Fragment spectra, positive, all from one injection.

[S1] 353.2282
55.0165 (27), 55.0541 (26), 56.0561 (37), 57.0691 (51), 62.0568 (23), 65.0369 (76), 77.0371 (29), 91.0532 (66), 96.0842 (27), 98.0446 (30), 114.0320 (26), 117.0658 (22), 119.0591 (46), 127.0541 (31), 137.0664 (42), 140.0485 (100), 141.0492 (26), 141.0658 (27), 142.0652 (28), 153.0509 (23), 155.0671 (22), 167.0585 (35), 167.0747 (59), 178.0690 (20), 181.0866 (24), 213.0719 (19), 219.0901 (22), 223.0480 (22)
Ion formula probably C20H33O5+. This scan alone may not settle the call. Some main peaks are unassigned, so the spectrum may be mixed. tR 1.8 min.

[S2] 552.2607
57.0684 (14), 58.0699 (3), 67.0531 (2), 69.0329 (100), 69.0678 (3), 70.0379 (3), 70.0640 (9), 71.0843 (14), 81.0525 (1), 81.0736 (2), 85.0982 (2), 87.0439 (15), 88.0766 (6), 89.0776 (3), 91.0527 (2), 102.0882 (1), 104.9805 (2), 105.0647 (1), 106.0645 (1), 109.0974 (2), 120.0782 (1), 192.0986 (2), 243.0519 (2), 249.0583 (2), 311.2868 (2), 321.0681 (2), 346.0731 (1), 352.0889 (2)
Fragments with one fitting formula: 88.0766 C4H10NO+, 87.0439 C4H7O2+, 71.0843 C5H11+, 70.0640 C4H8N+, 57.0684 C4H9+. Formula candidates: C24H42NO13+ 0.24. tR 1.8 min.

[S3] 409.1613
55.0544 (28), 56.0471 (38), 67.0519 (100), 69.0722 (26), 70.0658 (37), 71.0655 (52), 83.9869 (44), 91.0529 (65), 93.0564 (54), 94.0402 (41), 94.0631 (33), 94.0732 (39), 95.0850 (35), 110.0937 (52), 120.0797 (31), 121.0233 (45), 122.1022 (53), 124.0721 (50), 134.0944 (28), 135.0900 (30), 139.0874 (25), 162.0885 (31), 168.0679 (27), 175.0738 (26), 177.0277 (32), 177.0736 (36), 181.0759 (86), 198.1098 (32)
Fragments with one fitting formula: 139.0874 C7H11N2O+, 70.0658 C4H8N+, 55.0544 C4H7+. tR 1.8 min.

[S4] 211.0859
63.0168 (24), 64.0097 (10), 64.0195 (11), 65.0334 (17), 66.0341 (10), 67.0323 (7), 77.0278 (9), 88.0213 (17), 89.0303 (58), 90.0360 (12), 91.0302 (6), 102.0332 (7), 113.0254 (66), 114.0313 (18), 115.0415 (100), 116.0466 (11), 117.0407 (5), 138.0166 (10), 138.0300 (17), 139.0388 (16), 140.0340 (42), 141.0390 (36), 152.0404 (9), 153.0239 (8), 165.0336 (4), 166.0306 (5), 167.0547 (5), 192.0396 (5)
Ion formula probably C13H11N2O+. This scan alone may not settle the call. Some main peaks are unassigned, so the spectrum may be mixed. tR 1.9 min.

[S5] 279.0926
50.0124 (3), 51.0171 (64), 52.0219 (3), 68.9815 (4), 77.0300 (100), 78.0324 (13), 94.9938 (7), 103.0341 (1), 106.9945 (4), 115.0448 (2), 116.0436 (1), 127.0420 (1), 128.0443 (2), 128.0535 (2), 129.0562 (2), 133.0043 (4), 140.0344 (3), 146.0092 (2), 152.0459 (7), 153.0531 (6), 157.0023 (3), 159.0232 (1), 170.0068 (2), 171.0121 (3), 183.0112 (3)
Ion formula probably C18H16OP+. This scan alone may not settle the call. Some main peaks are unassigned, so the spectrum may be mixed. tR 1.9 min.

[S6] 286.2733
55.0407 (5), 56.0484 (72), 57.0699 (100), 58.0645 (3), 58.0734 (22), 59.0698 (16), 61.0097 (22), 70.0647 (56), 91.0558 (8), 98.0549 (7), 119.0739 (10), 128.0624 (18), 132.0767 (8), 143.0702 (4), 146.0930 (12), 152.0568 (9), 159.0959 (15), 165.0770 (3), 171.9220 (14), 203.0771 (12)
C17H36NO2+; most likely C17H35NO2 as [M+H]+. No structure assigned. Confidence 0.86. tR 2.1 min.
Peak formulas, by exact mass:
70.0647: C4H8N+
57.0699: C4H9+
56.0484: C3H6N+

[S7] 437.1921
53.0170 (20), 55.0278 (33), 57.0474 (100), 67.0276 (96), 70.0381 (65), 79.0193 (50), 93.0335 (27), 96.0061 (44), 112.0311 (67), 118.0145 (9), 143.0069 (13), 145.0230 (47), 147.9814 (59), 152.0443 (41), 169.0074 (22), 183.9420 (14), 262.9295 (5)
Ion formula probably C24H30NaO6+. This scan alone may not settle the call. Some main peaks are unassigned, so the spectrum may be mixed. tR 2.2 min.

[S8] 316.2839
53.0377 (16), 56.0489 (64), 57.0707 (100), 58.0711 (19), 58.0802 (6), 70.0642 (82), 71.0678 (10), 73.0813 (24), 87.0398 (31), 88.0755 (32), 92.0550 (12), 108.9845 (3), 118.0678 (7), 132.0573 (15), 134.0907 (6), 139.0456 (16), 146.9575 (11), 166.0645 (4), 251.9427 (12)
Ion formula probably C18H38NO3+. Confidence 0.57. tR 2.2 min.
Peak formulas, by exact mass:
88.0755: C4H10NO+
70.0642: C4H8N+
57.0707: C4H9+
56.0489: C3H6N+
53.0377: C4H5+
Possible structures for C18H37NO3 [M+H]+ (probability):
CCCCCCCCCCCCCCNC(C(=O)O)C(C)O, p=0.13
2-[2-hydroxyethyl(tetradecyl)amino]acetic acid, CCCCCCCCCCCCCCN(CCO)CC(=O)O, p=0.08
other, p=0.79

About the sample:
Species: Antarctic bacteria
MS platform: Agilent QTOF
This injection: medium: IMA
Project: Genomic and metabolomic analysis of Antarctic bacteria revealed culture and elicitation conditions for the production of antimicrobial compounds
